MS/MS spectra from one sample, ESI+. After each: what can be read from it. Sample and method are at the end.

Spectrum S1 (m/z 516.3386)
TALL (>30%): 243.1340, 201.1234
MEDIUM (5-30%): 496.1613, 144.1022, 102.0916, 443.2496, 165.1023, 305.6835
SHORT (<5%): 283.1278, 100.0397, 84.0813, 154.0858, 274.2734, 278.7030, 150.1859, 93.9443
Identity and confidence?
Low-mass fragments fit 165.1023 C9H13N2O+, 144.1022 C7H14NO2+, 102.0916 C5H12NO+. Ranked ion formulas (unconfirmed): C24H46N5O7+ 0.08. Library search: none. Retention 3.7 min.

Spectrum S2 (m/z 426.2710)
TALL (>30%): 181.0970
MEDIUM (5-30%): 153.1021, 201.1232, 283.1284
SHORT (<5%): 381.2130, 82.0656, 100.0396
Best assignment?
Best ion formula, uncertain: C20H36N5O5+. Estimated probability 0.72. Retention 3.8 min.
Peak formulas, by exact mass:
  153.1021: C8H13N2O+
  181.0970: C9H13N2O2+
  201.1232: C9H17N2O3+
  283.1284: C13H19N2O5+
  381.2130: C18H29N4O5+

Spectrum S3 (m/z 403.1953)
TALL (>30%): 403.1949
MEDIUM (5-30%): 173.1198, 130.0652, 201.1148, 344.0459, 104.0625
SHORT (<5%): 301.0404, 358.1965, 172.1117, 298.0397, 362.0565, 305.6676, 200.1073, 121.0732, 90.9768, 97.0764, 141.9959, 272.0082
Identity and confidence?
Low-mass fragments fit 172.1117 C12H14N+, 130.0652 C9H8N+, 97.0764 C5H9N2+. Often a marker: 130.0652 (indole methylene); isomers are possible. No formula scored well. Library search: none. Retention 3.8 min.

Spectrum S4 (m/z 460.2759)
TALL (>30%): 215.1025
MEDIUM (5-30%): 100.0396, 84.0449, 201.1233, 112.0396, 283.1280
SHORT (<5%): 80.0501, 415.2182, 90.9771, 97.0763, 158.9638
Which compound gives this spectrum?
Low-mass fragments fit 112.0396 C5H6NO2+, 100.0396 C4H6NO2+, 84.0449 C4H6NO+. No formula scored well. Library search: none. Retention 4.2 min.

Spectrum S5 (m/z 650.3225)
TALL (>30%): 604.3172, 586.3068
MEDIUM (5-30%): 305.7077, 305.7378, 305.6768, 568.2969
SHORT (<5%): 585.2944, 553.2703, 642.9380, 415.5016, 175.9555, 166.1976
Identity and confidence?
Precursor loses CH2O2 to 604.3172, CH2O2 + H2O to 586.3068. Ranked ion formulas (unconfirmed): C39H44N3O6+ 0.35. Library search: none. Retention 5.6 min.

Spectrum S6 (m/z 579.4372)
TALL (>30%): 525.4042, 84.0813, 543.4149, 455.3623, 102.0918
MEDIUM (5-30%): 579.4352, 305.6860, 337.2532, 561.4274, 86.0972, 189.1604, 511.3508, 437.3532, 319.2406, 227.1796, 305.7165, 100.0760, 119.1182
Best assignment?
Best ion formula, uncertain: C33H59N2O6+. Estimated probability 0.82. Retention 6.0 min.
Peak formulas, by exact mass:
  84.0813: C5H10N+
  86.0972: C5H12N+
  100.0760: C5H10NO+
  102.0918: C5H12NO+
  119.1182: C5H15N2O+
  189.1604: C9H21N2O2+
  227.1796: C17H23+
  525.4042: C33H53N2O3+
  543.4149: C33H55N2O4+
  561.4274: C33H57N2O5+
  579.4352: C33H59N2O6+ precursor

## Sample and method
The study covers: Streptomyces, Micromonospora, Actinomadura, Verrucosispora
Acquired on: Q Exactive
Study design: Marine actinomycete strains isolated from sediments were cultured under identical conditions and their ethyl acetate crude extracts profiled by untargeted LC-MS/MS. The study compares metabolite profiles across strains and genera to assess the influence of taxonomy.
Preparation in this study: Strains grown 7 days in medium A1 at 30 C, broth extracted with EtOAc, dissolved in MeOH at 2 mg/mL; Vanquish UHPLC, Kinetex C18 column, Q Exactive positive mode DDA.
Method: Q Exactive, C18, positive mode
Material: bacterial culture crude extract
Strain: PTE-076
Medium: medium A1
Extract: ethyl acetate
Time: 7 days
Dataset: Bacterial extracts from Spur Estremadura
